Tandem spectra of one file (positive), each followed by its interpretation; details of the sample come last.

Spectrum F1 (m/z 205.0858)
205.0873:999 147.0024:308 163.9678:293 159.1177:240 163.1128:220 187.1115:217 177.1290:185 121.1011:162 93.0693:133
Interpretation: Ion formula probably C12H13O3+. A better scan would help confirm this. Elutes at 1786 s.

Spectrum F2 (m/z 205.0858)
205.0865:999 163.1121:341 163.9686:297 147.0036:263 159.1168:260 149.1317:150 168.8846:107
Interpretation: The ion is C12H13O3+. A better scan would help confirm this. Elutes at 1828 s.

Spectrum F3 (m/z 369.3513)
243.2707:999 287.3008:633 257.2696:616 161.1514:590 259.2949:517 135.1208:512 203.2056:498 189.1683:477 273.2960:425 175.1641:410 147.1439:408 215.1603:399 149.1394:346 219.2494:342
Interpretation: The ion is C27H45+. A better scan would help confirm this. Some main peaks are unassigned, so the spectrum may be mixed. Elutes at 1786 s.

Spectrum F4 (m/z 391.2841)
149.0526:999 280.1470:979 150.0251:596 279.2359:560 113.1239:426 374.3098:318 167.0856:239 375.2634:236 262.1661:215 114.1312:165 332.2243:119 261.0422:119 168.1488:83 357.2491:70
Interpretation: Ion formula probably C24H39O4+. A better scan would help confirm this. Some main peaks are unassigned, so the spectrum may be mixed. Elutes at 1843 s.

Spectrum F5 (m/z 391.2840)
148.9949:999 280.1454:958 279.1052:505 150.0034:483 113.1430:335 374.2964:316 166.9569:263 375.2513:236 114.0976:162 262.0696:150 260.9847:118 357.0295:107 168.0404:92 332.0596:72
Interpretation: Ion formula probably C24H39O4+. A better scan would help confirm this. Some main peaks are unassigned, so the spectrum may be mixed. Elutes at 1796 s.

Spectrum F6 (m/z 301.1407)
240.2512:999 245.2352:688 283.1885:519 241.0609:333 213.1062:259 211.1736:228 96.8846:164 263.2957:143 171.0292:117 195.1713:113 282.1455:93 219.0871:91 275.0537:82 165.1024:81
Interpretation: The ion is C16H22NaO4+. Another ion of the same compound would help confirm this. Elutes at 1802 s.

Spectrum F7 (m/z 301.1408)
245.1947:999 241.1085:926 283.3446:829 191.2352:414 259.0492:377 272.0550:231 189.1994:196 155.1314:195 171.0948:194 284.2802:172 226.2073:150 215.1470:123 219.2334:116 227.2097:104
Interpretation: Ion formula probably C16H22NaO4+. A better scan would help confirm this. Elutes at 1836 s.

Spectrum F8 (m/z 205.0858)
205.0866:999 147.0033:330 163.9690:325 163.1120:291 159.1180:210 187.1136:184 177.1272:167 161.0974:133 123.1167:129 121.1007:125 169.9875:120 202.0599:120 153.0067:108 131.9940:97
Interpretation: Ion formula probably C12H13O3+. A better scan would help confirm this. Elutes at 1805 s.

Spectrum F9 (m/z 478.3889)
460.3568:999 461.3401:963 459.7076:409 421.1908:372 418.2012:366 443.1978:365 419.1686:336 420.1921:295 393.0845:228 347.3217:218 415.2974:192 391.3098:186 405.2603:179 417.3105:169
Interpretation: Ion formula probably C29H52NO4+. Some main peaks are unassigned, so the spectrum may be mixed. Elutes at 1847 s.

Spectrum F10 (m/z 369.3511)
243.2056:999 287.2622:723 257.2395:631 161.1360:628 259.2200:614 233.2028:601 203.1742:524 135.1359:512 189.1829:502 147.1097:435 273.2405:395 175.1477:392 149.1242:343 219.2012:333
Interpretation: The ion is C27H45+. A better scan would help confirm this. Some main peaks are unassigned, so the spectrum may be mixed. Elutes at 1832 s.

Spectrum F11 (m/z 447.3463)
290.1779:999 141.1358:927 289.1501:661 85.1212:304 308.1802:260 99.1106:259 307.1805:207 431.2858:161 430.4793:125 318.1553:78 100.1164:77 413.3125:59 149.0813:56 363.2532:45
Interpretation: Ion formula probably C28H47O4+. A better scan would help confirm this. Some main peaks are unassigned, so the spectrum may be mixed. Elutes at 1835 s.

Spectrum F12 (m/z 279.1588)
149.0236:999[C8H5O3+ (loss of C8H18O)] 279.1552:127 210.7813:33 259.2122:28 94.0635:26 208.0042:25
Interpretation: Likely formula C16H22O4 ([M+H]+, ion C16H23O4+). Likely class: Benzene and substituted derivatives. Elutes at 1825 s.
Ranked candidates for C16H22O4 [M+H]+: Dibutyl phthalate, CCCCOC(=O)c1ccccc1C(=O)OCCCC (0.27); Diisobutyl phthalate, CC(C)COC(=O)c1ccccc1C(=O)OCC(C)C (0.08); Octyl hydrogen phthalate, CCCCCCCCOC(=O)c1ccccc1C(=O)O (0.07); something else (0.58)

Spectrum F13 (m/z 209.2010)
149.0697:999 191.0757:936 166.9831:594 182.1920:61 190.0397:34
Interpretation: Reads as siloxane background ion. A better scan would help confirm this. Elutes at 1842 s.

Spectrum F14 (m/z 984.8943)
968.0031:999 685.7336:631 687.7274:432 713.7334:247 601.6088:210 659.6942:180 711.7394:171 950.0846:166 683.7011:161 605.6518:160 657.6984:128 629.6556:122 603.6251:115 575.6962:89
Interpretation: Ion formula probably C63H118NO6+. Elutes at 1781 s.

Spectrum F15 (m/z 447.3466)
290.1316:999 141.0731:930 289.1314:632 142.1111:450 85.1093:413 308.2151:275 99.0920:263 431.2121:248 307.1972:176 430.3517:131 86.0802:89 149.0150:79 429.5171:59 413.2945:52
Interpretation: Ion formula probably C28H47O4+. A better scan would help confirm this. Some main peaks are unassigned, so the spectrum may be mixed. Elutes at 1844 s.

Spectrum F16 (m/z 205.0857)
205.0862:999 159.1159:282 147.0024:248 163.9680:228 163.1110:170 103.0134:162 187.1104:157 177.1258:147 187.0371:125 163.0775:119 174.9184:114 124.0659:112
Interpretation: Ion formula probably C12H13O3+. A better scan would help confirm this. Elutes at 1817 s.

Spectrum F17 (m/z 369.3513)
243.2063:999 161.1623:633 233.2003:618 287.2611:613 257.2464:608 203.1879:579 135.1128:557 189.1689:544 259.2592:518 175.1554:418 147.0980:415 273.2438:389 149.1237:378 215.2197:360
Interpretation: The ion is C27H45+. A better scan would help confirm this. Some main peaks are unassigned, so the spectrum may be mixed. Elutes at 1822 s.

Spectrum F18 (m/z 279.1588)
149.0236:999[C8H5O3+ (loss of C8H18O)] 279.1571:142[C16H23O4+ precursor] 105.9953:26 187.9984:26 198.1207:22 98.9741:22
Interpretation: Likely formula C16H22O4 ([M+H]+, ion C16H23O4+). Elutes at 1801 s.
Ranked candidates for C16H22O4 [M+H]+: Diisobutyl phthalate, CC(C)COC(=O)c1ccccc1C(=O)OCC(C)C (0.27); Dibutyl phthalate, CCCCOC(=O)c1ccccc1C(=O)OCCCC (0.08); Octyl hydrogen phthalate, CCCCCCCCOC(=O)c1ccccc1C(=O)O (0.07); something else (0.58)

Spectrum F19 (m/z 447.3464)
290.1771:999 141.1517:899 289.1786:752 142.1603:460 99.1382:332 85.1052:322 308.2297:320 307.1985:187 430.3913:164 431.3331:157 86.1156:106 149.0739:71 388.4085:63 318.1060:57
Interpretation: Likely formula C28H46O4 ([M+H]+, ion C28H47O4+). Some main peaks are unassigned, so the spectrum may be mixed. Elutes at 1811 s.

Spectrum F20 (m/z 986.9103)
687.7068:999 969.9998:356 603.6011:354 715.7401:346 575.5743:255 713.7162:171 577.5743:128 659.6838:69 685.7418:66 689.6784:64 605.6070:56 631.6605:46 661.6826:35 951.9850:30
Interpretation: Ion formula probably C63H120NO6+. Elutes at 1821 s.

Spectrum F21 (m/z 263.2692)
132.1385:999[C7H18NO+ (loss of C7H17NO)] 104.9922:271 245.2265:26
Interpretation: Ion formula probably C14H35N2O2+. Elutes at 1812 s.

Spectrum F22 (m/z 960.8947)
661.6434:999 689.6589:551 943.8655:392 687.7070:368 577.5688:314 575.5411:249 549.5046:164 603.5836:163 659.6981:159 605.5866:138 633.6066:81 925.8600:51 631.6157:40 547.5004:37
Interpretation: Ion formula probably C61H118NO6+. Elutes at 1826 s.

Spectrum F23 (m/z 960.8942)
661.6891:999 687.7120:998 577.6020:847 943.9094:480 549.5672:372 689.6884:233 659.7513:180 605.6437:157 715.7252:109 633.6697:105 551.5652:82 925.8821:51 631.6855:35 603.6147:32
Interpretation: Ion formula probably C61H118NO6+. Elutes at 1815 s.

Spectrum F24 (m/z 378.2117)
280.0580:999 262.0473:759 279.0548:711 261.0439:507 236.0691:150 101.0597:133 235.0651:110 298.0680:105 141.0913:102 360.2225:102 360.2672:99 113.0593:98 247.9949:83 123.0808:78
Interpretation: By mass alone: 141.0913 C8H13O2+, 123.0808 C8H11O+, 101.0597 C5H9O2+. Elutes at 1802 s.

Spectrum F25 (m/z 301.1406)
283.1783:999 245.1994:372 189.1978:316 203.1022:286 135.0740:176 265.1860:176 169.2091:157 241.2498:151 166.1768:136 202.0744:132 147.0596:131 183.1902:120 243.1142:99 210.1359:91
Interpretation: Ion formula probably C16H22NaO4+. A better scan would help confirm this. Elutes at 1780 s.

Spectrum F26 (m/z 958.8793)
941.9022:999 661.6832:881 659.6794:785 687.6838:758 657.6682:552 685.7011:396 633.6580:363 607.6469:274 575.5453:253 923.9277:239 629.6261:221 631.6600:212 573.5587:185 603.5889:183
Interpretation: Ion formula probably C61H116NO6+. Elutes at 1788 s.

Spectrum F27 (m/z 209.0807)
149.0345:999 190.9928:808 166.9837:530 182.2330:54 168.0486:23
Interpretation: The ion is C11H13O4+. A better scan would help confirm this. Some main peaks are unassigned, so the spectrum may be mixed. Elutes at 1830 s.

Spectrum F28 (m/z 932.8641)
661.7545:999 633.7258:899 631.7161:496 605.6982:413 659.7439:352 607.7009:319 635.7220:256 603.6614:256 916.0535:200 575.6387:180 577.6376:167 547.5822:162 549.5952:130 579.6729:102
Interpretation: Ion formula probably C59H114NO6+. Elutes at 1787 s.

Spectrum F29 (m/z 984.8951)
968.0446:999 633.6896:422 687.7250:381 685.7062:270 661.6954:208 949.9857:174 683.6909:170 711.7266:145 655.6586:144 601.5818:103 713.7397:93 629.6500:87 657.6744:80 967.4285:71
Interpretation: Ion formula probably C63H118NO6+. Elutes at 1791 s.

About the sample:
Organism or sample type: Homo sapiens
Mass spectrometer: LTQ Orbitrap Velos
Preparation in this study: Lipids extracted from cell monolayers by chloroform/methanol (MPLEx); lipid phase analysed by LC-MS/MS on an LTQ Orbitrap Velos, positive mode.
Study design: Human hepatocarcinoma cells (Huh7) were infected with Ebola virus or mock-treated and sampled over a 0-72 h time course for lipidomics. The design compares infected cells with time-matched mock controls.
Run details: treatment: mock infection (no virus); material: hepatocarcinoma cell line cells; extract: chloroform/methanol lipid phase (MPLEx); method: lipidomics LC-MS/MS positive mode, LTQ Orbitrap Velos; time: 24 h
Dataset: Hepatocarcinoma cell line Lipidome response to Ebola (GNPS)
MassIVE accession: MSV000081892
